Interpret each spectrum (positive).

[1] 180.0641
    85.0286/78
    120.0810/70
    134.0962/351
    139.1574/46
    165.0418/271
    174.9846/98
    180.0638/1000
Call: Ion formula probably C7H11NNaO3+. This ion alone may not settle the call. RT 0.5 min.

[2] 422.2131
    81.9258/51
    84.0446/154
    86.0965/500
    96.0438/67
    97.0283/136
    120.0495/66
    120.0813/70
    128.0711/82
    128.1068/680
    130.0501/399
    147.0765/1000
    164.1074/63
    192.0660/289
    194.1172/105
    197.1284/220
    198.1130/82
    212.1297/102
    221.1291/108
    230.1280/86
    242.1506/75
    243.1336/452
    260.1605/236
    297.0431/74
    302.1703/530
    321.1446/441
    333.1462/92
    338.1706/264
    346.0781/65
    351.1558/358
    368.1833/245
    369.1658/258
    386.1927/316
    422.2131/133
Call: Ion formula probably C17H32N3O9+. Confidence 0.55. RT 0.6 min.
Assigned peaks: 84.0446 C4H6NO+ | 86.0965 C5H12N+ | 96.0438 C5H6NO+ | 97.0283 C5H5O2+ | 120.0813 C8H10N+ | 128.0711 C6H10NO2+ | 128.1068 C7H14NO+ | 130.0501 C5H8NO3+ | 147.0765 C5H11N2O3+ | 164.1074 C10H14NO+ | 192.0660 C10H10NO3+ | 194.1172 C11H16NO2+ | 197.1284 C10H17N2O2+ | 198.1130 C10H16NO3+ | 212.1297 C14H16N2+• | 221.1291 C12H17N2O2+ | 230.1280 C13H16N3O+ loss of C4H16O8 | 242.1506 C11H20N3O3+ loss of C6H12O6 | 243.1336 C11H19N2O4+ loss of C6H13NO5 | 260.1605 C11H22N3O4+ loss of C6H10O5 | 302.1703 C13H24N3O5+ loss of C4H8O4 | 321.1446 C16H21N2O5+ loss of CH11NO4 | 333.1462 C17H21N2O5+ loss of H11NO4 | 338.1706 C16H24N3O5+ loss of CH8O4 | 351.1558 C17H23N2O6+ loss of H9NO3 | 368.1833 C17H26N3O6+ loss of 3 H2O | 369.1658 C17H25N2O7+ loss of 2 H2O + NH3 | 386.1927 C17H28N3O7+ loss of 2 H2O | 422.2131 C17H32N3O9+ precursor

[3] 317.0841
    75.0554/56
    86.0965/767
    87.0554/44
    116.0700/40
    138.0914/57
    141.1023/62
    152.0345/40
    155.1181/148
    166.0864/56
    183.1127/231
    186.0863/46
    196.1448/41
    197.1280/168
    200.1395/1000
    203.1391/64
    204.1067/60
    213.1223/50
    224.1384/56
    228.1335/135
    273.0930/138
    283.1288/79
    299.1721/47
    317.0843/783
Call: Losses from the precursor: CO2 to 273.0930. Low-mass fragments fit 86.0965 C5H12N+, 75.0554 C2H7N2O+. Often a marker: 86.0965 (leucine or isoleucine immonium); isomers are possible. RT 0.6 min.

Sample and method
Organism or sample type: Zea mays, Bacillus subtilis
Acquired on: Q-Exactive
Preparation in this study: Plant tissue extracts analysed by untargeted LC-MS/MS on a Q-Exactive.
Time: time point T2
Material: root
Project: Corn Time Laps II
